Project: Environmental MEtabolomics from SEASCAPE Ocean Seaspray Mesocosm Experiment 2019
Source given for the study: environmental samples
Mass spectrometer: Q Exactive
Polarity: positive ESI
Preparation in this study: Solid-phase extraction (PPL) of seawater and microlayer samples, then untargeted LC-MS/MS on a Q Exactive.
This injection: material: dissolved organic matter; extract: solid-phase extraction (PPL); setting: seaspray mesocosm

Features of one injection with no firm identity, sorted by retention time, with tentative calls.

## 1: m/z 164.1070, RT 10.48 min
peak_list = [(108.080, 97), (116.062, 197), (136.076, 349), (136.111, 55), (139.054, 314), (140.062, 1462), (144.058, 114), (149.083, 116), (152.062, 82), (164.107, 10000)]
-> Ion formula probably C10H14NO+.

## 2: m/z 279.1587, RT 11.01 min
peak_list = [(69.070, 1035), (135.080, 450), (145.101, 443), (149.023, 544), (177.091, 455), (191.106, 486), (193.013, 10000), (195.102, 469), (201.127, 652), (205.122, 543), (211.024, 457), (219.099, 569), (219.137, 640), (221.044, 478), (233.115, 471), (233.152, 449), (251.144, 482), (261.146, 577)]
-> C16H23O4+; most likely C16H22O4 as [M+H]+. No structure assigned.

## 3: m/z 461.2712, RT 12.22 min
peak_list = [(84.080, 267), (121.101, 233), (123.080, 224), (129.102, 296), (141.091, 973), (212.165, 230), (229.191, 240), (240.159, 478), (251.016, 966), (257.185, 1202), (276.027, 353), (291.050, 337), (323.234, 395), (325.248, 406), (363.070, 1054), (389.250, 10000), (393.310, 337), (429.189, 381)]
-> C21H42NaO9+; most likely C21H42O9 as [M+Na]+. No structure assigned. This scan alone may not settle the call.
Peak formulas, by exact mass: m/z 141.091 C8H13O2+ | m/z 389.250 C18H38NaO7+
Candidates for C21H42O9 [M+Na]+, with the chance of each: CCCCCCOCCOCCOCCOCCOCCOCCOCCC(=O)O: 0.36 | other: 0.64

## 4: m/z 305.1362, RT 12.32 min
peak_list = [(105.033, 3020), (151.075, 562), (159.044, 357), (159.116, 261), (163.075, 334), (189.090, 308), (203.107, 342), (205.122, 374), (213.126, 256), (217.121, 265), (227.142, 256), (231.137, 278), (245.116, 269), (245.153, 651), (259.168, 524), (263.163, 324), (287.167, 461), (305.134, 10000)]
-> Fragments with one fitting formula: 159.116 C12H15+.

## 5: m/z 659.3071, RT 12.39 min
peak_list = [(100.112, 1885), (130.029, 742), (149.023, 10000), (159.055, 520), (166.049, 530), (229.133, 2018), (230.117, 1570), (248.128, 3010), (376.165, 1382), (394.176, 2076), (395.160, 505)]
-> Fragments with one fitting formula: 100.112 C6H14N+. Ranked ion formulas (unconfirmed): C36H43N4O8+ (score 0.14, explains 100%).

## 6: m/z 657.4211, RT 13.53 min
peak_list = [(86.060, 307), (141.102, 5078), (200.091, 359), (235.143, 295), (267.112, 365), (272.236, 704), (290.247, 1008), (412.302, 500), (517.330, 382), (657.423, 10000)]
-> Fragments with one fitting formula: 141.102 C7H13N2O+, 86.060 C4H8NO+. Ranked ion formulas (unconfirmed): C36H57N4O7+ (score 0.19, explains 100%).

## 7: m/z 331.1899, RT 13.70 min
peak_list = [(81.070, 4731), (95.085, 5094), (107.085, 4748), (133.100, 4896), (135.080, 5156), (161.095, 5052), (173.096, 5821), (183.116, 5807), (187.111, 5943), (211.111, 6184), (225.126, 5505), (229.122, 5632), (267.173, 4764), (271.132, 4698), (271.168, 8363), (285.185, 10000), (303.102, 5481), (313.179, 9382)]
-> C20H27O4+; most likely C20H26O4 as [M+H]+. No structure assigned.
Peak formulas, by exact mass: m/z 81.070 C6H9+ | m/z 95.085 C7H11+ | m/z 107.085 C8H11+ | m/z 133.100 C10H13+ | m/z 135.080 C9H11O+ | m/z 161.095 C11H13O+ | m/z 173.096 C12H13O+ | m/z 183.116 C14H15+ | m/z 187.111 C13H15O+ | m/z 211.111 C15H15O+ | m/z 225.126 C16H17O+ | m/z 229.122 C15H17O2+ | m/z 267.173 C19H23O+ | m/z 271.132 C17H19O3+ | m/z 271.168 C18H23O2+ | m/z 285.185 C19H25O2+ | m/z 313.179 C20H25O3+
Candidates for C20H26O4 [M+H]+, with the chance of each: Carnosol, CC(C)c1cc2c(c(O)c1O)C13CCCC(C)(C)C1CC2OC3=O: 0.17 | Sarcostolide C, CC1=CC(=O)CC2=CC(OC2=O)C(C(C)C)CC(=O)C(C)=CCC1: 0.03 | other: 0.80

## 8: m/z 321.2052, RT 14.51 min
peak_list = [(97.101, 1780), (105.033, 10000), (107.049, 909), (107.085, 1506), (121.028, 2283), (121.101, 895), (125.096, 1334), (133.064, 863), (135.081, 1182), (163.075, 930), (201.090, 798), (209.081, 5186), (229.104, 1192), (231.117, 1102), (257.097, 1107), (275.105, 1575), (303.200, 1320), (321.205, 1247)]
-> Ion formula probably C19H29O4+.
Peak formulas, by exact mass: m/z 97.101 C7H13+ | m/z 105.033 C7H5O+ | m/z 107.049 C7H7O+ | m/z 107.085 C8H11+ | m/z 121.028 C7H5O2+ | m/z 121.101 C9H13+ | m/z 125.096 C8H13O+ | m/z 133.064 C9H9O+ | m/z 135.081 C9H11O+ | m/z 163.075 C10H11O2+ | m/z 209.081 C11H13O4+ | m/z 321.205 C19H29O4+ precursor
